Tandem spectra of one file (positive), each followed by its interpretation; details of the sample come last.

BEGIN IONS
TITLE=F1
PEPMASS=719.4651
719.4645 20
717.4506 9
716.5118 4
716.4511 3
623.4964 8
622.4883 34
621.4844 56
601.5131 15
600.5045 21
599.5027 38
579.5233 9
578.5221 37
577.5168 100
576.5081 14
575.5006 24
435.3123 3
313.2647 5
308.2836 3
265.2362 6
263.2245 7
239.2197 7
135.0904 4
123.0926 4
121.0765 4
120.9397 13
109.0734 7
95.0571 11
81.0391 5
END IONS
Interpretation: C39H69NaO8P+; most likely C39H69O8P as [M+Na]+. No structure assigned. Class: Glycerophospholipids. A better scan would help confirm this. Retention 6.6 min.
Peaks: 719.4645 C39H69NaO8P+ (precursor); 621.4844 C39H66NaO4+ loss of H3PO4; 599.5027 C37H68NaO4+; 577.5168 C37H69O4+

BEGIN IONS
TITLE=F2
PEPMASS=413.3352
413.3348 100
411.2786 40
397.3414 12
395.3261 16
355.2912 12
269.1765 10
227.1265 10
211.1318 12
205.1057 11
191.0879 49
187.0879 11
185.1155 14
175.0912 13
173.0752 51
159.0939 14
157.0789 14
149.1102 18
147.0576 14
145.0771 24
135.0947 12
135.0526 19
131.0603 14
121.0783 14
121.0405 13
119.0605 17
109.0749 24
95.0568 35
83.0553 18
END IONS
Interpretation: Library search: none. No formula scored well. Small ions: 131.0603 C8H7N2+, 119.0605 C7H7N2+. Retention 6.6 min.

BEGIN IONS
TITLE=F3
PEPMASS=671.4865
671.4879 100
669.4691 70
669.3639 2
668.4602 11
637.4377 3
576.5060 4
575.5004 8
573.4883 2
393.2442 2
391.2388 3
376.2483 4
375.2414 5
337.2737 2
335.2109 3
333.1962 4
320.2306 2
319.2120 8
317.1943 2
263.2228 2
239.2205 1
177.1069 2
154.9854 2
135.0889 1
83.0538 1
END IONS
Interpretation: Ion formula probably C39H68NaO7+. The call may need more than this one scan. Retention 6.7 min.

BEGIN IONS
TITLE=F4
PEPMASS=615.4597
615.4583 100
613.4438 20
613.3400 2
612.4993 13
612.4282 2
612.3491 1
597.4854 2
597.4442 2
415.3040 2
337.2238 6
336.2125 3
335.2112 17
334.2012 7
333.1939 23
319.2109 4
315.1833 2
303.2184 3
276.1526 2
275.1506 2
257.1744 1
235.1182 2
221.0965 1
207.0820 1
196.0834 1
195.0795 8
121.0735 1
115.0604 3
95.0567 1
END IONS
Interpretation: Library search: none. Ranked ion formulas (unconfirmed): C33H63N2O8+ (76% of fragment height). Retention 6.7 min.

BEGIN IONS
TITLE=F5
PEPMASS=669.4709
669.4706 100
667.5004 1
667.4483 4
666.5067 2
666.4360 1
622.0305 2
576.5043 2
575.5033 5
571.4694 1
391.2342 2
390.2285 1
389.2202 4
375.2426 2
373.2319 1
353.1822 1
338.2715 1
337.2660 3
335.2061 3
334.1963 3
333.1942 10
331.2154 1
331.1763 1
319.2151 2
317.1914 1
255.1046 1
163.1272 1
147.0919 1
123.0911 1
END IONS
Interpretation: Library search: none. No formula scored well. Small ions: 147.0919 C9H11N2+, 123.0911 C7H11N2+. Retention 6.8 min.

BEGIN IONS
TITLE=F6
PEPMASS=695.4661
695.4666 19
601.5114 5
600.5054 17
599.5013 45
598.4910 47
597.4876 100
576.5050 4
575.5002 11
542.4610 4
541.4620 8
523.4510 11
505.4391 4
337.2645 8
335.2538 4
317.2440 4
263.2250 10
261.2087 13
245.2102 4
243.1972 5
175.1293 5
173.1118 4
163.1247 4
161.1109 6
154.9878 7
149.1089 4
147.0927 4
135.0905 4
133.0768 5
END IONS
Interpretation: Ion formula probably C39H68O8P+. Retention 6.9 min.
Peaks: 695.4666 C39H68O8P+ (precursor); 599.5013 C39H67O4+ loss of HO4P; 597.4876 C39H65O4+ loss of H3PO4; 575.5002 C37H67O4+; 541.4620 C36H61O3+; 245.2102 C14H29O3+

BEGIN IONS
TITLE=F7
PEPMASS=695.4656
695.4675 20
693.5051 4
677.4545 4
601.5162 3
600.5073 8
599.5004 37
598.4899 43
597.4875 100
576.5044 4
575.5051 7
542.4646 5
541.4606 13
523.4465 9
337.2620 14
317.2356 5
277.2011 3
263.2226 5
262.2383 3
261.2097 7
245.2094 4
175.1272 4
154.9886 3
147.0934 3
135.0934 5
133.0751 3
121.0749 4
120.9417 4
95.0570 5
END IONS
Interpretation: Ion formula probably C39H68O8P+. Retention 7.0 min.
Peaks: 695.4675 C39H68O8P+ (precursor); 677.4545 C39H66O7P+ loss of H2O; 599.5004 C39H67O4+ loss of HO4P; 597.4875 C39H65O4+ loss of H3PO4; 575.5051 C37H67O4+; 541.4606 C36H61O3+; 263.2226 C14H31O4+

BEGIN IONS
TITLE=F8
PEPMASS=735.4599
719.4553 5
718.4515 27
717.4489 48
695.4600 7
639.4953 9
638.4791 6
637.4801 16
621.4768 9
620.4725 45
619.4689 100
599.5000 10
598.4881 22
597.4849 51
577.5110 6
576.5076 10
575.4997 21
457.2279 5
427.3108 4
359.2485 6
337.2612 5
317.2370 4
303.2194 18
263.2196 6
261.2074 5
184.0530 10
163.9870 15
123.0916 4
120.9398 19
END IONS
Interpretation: Ion formula probably C39H69NaO9P+. A better scan would help confirm this. Retention 7.0 min.

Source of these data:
Source: Coprinopsis atramentaria
Instrument: impact HD
Material: mushroom fruiting body tissue
Setting: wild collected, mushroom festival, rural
Extract: methanol
Data set: Mount Pisgah Mushrooms 2019 Samples
MassIVE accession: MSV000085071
